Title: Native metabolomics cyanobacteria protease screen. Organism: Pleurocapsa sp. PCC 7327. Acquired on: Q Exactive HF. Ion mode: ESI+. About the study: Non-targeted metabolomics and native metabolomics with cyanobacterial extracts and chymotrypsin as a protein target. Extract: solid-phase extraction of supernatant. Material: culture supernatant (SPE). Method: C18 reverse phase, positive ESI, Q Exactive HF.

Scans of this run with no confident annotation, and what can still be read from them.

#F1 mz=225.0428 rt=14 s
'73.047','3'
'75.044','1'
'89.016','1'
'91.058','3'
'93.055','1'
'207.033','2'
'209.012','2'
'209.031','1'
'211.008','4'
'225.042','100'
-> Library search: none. No formula scored well. Neutral losses: H2O to 207.033. By mass alone: 93.055 C3H9O3+, 75.044 C3H7O2+.

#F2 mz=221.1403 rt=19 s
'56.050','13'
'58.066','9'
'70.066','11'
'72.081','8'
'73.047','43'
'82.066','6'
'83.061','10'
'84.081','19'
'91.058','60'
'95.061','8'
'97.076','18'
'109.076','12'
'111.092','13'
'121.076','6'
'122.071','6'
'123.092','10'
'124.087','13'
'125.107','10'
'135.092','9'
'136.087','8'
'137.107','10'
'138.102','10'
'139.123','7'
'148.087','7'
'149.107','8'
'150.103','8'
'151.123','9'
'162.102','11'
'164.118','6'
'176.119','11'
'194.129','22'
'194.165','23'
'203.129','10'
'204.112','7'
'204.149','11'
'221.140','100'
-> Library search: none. No formula scored well. Neutral losses: H2O to 203.129, HCN to 194.129, CH3NO to 176.119. By mass alone: 164.118 C9H14N3+, 151.123 C9H15N2+, 150.103 C8H12N3+, 139.123 C8H15N2+, 135.092 C8H11N2+, 125.107 C7H13N2+, 124.087 C6H10N3+, 123.092 C7H11N2+, 122.071 C6H8N3+, 121.076 C7H9N2+, 111.092 C6H11N2+, 109.076 C6H9N2+, 97.076 C5H9N2+, 95.061 C5H7N2+, 84.081 C5H10N+, 83.061 C4H7N2+, 82.066 C5H8N+, 72.081 C4H10N+, 70.066 C4H8N+, 56.050 C3H6N+. Possible markers: 84.081 (lysine or pipecolate immonium), 70.066 (proline immonium).

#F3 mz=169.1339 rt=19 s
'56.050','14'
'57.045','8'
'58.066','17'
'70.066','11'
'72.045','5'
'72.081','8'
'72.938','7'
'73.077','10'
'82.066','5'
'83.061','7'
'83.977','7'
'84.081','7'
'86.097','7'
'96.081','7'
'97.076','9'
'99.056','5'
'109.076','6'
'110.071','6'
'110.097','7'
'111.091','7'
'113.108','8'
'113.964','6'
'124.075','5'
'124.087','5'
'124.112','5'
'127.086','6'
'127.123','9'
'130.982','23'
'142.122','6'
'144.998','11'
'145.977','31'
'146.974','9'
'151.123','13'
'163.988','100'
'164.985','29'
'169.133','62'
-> Ion formula probably C9H17N2O+. Some main peaks are unassigned, so the spectrum may be mixed.

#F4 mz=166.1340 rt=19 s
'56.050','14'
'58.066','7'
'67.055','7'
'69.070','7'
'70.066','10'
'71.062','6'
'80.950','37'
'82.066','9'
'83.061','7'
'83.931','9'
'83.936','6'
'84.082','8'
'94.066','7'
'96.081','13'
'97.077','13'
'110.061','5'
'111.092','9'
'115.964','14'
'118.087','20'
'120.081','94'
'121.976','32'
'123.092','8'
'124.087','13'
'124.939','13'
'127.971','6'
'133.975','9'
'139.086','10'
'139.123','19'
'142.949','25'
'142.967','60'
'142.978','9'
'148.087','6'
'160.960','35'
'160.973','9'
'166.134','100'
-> C9H16N3+; most likely C9H15N3 as [M+H]+. No structure assigned.

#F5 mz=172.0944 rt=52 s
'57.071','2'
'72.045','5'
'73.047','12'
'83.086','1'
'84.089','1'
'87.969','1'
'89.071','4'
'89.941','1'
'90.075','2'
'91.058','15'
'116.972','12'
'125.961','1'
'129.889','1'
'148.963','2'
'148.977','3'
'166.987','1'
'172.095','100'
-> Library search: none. No formula scored well.

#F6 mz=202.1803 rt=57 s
'57.071','4' (C4H9+ loss of C7H15NO2)
'62.061','30' (C2H8NO+ loss of C9H16O)
'85.065','6' (C5H9O+ loss of C6H15NO)
'102.092','68' (C5H12NO+ loss of C6H12O)
'123.117','4' (C9H15+ loss of C2H9NO2)
'145.990','3'
'146.118','2'
'164.001','5'
'164.985','6'
'196.940','10'
'202.180','100' (precursor)
-> Likely 4-Hydroxy-1-(2-hydroxyethyl)-2,2,6,6-tetramethylpiperidine, CC1(C)CC(O)CC(C)(C)N1CCO (C11H23NO2, [M+H]+). Class: Piperidines. Confidence 0.77.
Candidates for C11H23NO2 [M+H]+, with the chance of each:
  4-Hydroxy-1-(2-hydroxyethyl)-2,2,6,6-tetramethylpiperidine, CC1(C)CC(O)CC(C)(C)N1CCO, p=0.77
  1-(2-hydroxyethyl)-2,2,5,6-tetramethylpiperidin-4-ol, CC1C(O)CC(C)(C)N(CCO)C1C, p=0.04
  1-(2-hydroxyethyl)-2,2,5,5-tetramethylpiperidin-4-ol, CC1(C)CN(CCO)C(C)(C)CC1O, p=0.04
  other, p=0.15

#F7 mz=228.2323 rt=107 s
'54.001','2'
'57.071','7' (C4H9+ loss of C10H21NO)
'60.045','9' (C2H6NO+ loss of C12H24)
'71.086','3' (C5H11+ loss of C9H19NO)
'224.184','4'
'228.232','100' (precursor)
-> C14H30NO+; most likely C14H29NO as [M+H]+. No structure assigned. Confidence 0.77.
Candidates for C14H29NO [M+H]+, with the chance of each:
  Tetradecanamide, CCCCCCCCCCCCCC(N)=O, p=0.34
  N-dodecylacetamide, CCCCCCCCCCCCNC(C)=O, p=0.04
  other, p=0.62

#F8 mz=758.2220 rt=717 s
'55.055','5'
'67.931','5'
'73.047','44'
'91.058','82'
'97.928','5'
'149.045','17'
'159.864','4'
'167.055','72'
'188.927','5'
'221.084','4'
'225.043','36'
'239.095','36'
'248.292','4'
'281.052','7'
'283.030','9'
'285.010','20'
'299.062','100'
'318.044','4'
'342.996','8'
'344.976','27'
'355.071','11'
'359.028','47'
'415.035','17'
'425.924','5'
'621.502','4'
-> Reads as siloxane background ion. Confidence 0.95.

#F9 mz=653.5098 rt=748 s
'55.055','7' (C4H7+)
'57.071','6' (C4H9+)
'60.045','23' (C2H6NO+)
'68.029','4'
'69.071','12' (C5H9+)
'71.086','4' (C5H11+)
'81.071','16' (C6H9+)
'83.086','12' (C6H11+)
'88.040','12' (C3H6NO2+)
'91.058','5'
'93.071','6' (C7H9+)
'95.086','17' (C7H11+)
'97.102','14' (C7H13+)
'98.060','4' (C5H8NO+)
'106.050','47' (C3H8NO3+)
'107.086','4' (C8H11+)
'109.102','5' (C8H13+)
'111.117','5' (C8H15+)
'116.035','13' (C4H6NO3+)
'121.102','13' (C9H13+)
'123.117','8' (C9H15+)
'135.117','13' (C10H15+)
'137.132','5' (C10H17+)
'145.061','100' (C5H9N2O3+)
'149.132','8' (C11H17+)
'163.072','7' (C5H11N2O4+)
'222.802','7'
'233.226','15' (C17H29+)
'251.237','17' (C17H31O+)
'252.233','6' (C16H30NO+)
'280.263','36'
'298.274','4'
'308.259','25' (C19H34NO2+)
'326.270','4' (C19H36NO3+)
'395.289','17'
'413.301','11' (C22H41N2O5+)
-> Tentatively CCCCCC=CCCCCCCCC(=O)OC(CCCCCCCC)CCCCCCCC(=O)NCC(=O)NC(CO)C(=O)O or a related isomer (C37H68N2O7, [M+H]+). Class: Carboxylic acids and derivatives. Confidence 0.53.
Candidates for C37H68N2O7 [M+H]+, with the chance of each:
  CC(C)CCCCCCCC=CCCC(=O)OC(CCCCCCCCCCCC(C)C)CC(=O)NCC(=O)NC(CO)C(=O)O, p=0.30
  CCCCCC=CCCCCCCCC(=O)OC(CCCCCCCC)CCCCCCCC(=O)NCC(=O)NC(CO)C(=O)O, p=0.08
  other, p=0.62

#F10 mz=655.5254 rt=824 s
'55.018','5' (C3H3O+)
'55.055','4' (C4H7+)
'57.071','11' (C4H9+)
'60.045','26' (C2H6NO+)
'67.055','10' (C5H7+)
'69.071','15' (C5H9+)
'71.086','10' (C5H11+)
'81.070','19' (C6H9+)
'83.086','17' (C6H11+)
'88.040','5' (C3H6NO2+)
'95.086','18' (C7H11+)
'97.102','21' (C7H13+)
'106.050','58' (C3H8NO3+)
'107.086','5' (C8H11+)
'109.102','10' (C8H13+)
'111.117','7' (C8H15+)
'116.034','17' (C4H6NO3+)
'121.102','14' (C9H13+)
'135.117','11' (C10H15+)
'137.132','7' (C10H17+)
'145.061','100' (C5H9N2O3+)
'149.133','8' (C11H17+)
'151.148','6' (C11H19+)
'163.072','8' (C5H11N2O4+)
'217.080','24'
'233.226','21'
'251.236','21'
'280.263','39' (C18H34NO+)
'298.274','9' (C18H36NO2+)
'303.311','5'
'303.344','4'
'308.258','28' (C19H34NO2+)
'312.254','6' (C18H34NO3+)
'326.269','15' (C19H36NO3+)
'395.288','24'
'413.302','16' (C22H41N2O5+)
-> C37H71N2O7+; most likely C37H70N2O7 as [M+H]+. No structure assigned. Confidence 0.99.
Candidates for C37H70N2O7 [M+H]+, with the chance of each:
  CC(C)CCCCCCCCCCCC(=O)OC(CCCCCCCCCCCC(C)C)CC(=O)NCC(=O)NC(CO)C(=O)O, p=0.30
  NAGlySer 15:0/17:0, CCCCCCCCCCCCCCC(=O)OC(CCCCCCCC)CCCCCCCC(=O)NCC(=O)NC(CO)C(=O)O, p=0.03
  other, p=0.67

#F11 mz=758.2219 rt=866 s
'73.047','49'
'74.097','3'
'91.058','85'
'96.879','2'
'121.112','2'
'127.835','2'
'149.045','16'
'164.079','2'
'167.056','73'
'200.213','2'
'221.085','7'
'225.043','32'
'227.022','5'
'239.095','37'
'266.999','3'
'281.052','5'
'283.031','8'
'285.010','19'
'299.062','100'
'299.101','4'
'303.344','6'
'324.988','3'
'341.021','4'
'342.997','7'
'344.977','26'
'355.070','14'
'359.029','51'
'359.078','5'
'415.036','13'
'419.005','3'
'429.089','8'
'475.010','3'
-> Reads as siloxane background ion. Confidence 0.95.

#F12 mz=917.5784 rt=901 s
'303.335','6'
'465.229','19'
'479.244','14' (C29H35O6+)
'480.248','5'
'487.215','3'
'491.211','7'
'492.251','4'
'493.256','6' (C37H33O+)
'501.231','5' (C32H29N4O2+)
'502.231','3'
'503.245','38'
'505.227','2'
'519.235','6'
'520.246','4'
'521.253','10'
'523.232','4'
'533.256','3'
'537.247','12' (C29H35N3O7+•)
'547.231','9'
'551.265','100' (C33H35N4O4+)
'552.271','31'
'561.249','4'
'565.243','33'
'579.259','41'
'580.267','4'
'589.242','6'
'606.246','4'
'607.255','13' (C35H35N4O6+)
'621.271','24' (C36H37N4O6+)
'623.245','4'
'638.264','3'
'639.281','48' (C36H39N4O7+)
'799.534','2'
'830.563','6'
'885.542','6'
'917.572','8' (precursor)
-> Ion formula probably C56H77N4O7+. Confidence 0.54.
Candidates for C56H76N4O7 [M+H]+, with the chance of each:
  C=Cc1c(C)c2cc3nc(c4c5nc(cc6[nH]c(cc1[nH]2)c(C)c6CC)C(C)=C5C(=O)OC4(OC)C(=O)OC)C(CCC(=O)OCC=C(C)CCCC(C)CCCC(C)CCCC(C)C)C3C, p=0.27
  C=Cc1c2[nH]c(c1C)C=C1N=C(C(=C(O)C(=O)OC)C3=NC(=CC4=NC(=C2)C(C)=C4CC)C(C)=C3C(=O)OC)C(CCC(=O)OCC=C(C)CCCC(C)CCCC(C)CCCC(C)C)C1C, p=0.04
  other, p=0.69

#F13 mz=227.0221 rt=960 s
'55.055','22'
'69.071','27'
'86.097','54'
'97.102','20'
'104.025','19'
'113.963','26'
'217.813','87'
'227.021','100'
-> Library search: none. No formula scored well. By mass alone: 69.071 C5H9+, 55.055 C4H7+.

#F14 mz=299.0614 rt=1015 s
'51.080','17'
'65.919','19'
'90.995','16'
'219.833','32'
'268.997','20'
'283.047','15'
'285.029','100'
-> Ion formula probably C12H16N2O3PS+. Some main peaks are unassigned, so the spectrum may be mixed.
